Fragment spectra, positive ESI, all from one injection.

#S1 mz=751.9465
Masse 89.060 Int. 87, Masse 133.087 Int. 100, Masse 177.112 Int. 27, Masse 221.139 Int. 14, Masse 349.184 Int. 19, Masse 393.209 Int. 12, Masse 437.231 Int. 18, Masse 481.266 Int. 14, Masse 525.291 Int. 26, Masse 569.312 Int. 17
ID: No confident match or formula. Elutes at 5.2 min.

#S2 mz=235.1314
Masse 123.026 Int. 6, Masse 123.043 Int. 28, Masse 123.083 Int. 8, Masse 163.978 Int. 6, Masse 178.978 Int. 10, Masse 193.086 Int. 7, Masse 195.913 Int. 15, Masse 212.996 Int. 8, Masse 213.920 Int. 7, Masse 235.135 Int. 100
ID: Mass differences fit C3H6 to 193.086. Elutes at 5.3 min.

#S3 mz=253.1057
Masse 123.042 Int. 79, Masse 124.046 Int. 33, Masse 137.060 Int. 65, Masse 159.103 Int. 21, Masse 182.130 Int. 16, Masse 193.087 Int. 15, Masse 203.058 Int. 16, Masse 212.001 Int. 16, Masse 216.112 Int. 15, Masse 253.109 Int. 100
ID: Mass differences fit C2H4O2 to 193.087. Elutes at 5.4 min.

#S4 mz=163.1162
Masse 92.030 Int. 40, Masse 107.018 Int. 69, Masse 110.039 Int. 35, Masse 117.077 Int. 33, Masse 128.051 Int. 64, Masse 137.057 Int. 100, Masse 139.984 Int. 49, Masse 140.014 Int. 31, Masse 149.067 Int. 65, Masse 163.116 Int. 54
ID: Unassigned. Elutes at 5.4 min.

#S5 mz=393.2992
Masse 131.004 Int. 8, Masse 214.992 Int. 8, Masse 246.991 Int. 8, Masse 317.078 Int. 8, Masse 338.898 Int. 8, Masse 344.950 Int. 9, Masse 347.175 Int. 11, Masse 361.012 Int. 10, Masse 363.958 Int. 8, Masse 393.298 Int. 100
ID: Tentative composition C22H42NaO4+. Another ion of the same compound would help confirm this. Elutes at 5.5 min.

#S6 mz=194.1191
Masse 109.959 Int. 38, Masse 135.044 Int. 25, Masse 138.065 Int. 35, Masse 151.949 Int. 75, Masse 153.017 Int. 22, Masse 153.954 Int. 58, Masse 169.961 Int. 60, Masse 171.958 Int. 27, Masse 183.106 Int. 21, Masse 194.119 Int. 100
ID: Reads as inorganic or metal-containing ion. A better scan would help confirm this. Elutes at 5.5 min.

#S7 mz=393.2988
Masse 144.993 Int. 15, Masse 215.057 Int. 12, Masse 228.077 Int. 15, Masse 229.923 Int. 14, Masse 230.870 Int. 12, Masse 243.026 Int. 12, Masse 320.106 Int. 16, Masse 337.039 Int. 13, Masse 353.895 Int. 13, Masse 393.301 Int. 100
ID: Tentative composition C22H42NaO4+. Another ion of the same compound would help confirm this. Much of the strong signal is not assigned to this ion. Elutes at 5.5 min.

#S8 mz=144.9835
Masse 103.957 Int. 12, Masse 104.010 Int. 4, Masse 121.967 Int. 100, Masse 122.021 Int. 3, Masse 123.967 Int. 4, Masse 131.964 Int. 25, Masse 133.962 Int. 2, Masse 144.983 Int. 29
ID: Likely chromium adduct ion: CrC2H7NO3+. Elutes at 5.5 min.

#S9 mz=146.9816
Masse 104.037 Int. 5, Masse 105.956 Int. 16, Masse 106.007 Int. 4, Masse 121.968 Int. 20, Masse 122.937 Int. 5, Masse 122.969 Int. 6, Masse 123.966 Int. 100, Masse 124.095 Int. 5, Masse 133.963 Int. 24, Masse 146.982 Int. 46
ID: Reads as inorganic or metal-containing ion. Elutes at 5.5 min.

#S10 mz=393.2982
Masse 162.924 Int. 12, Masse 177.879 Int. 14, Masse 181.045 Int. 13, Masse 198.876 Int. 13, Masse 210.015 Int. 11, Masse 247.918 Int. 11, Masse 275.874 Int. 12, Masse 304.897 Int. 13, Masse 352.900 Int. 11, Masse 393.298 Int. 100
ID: Composition C22H42NaO4+; not identified further. Another ion of the same compound would help confirm this. Much of the strong signal is not assigned to this ion. Elutes at 5.6 min.

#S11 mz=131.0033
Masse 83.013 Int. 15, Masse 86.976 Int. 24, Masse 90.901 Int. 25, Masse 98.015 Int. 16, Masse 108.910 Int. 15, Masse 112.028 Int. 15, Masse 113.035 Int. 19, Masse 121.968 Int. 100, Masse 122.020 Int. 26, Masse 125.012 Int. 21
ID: Reads as inorganic or metal-containing ion. A better scan would help confirm this. Elutes at 5.6 min.

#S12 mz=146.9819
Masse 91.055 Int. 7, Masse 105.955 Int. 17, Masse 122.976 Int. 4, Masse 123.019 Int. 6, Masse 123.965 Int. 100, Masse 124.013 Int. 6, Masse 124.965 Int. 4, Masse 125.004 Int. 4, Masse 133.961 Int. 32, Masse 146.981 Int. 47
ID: Reads as inorganic or metal-containing ion. Elutes at 5.6 min.

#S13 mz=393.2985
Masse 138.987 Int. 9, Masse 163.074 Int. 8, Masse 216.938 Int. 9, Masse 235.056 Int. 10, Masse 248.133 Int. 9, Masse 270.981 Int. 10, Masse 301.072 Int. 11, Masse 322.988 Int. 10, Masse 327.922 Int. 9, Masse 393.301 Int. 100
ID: Tentative composition C22H42NaO4+. Another ion of the same compound would help confirm this. Elutes at 5.6 min.

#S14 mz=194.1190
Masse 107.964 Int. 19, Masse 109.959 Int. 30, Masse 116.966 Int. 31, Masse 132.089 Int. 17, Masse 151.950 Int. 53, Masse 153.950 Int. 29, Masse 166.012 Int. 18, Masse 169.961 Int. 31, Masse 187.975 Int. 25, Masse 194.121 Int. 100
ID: Reads as inorganic or metal-containing ion. A better scan would help confirm this. Elutes at 5.6 min.

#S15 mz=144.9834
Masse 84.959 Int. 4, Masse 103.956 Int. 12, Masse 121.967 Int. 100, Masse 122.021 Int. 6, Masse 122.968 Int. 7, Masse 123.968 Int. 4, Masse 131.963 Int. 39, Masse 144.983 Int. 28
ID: Likely chromium adduct ion: CrC2H7NO3+. A better scan would help confirm this. Elutes at 5.7 min.

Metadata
Organism: Mus musculus
MS platform: maXis 4G
This injection: dose: 10x dilution; extract: methanol; setting: germ-free; material: peripheral blood plasma
Study: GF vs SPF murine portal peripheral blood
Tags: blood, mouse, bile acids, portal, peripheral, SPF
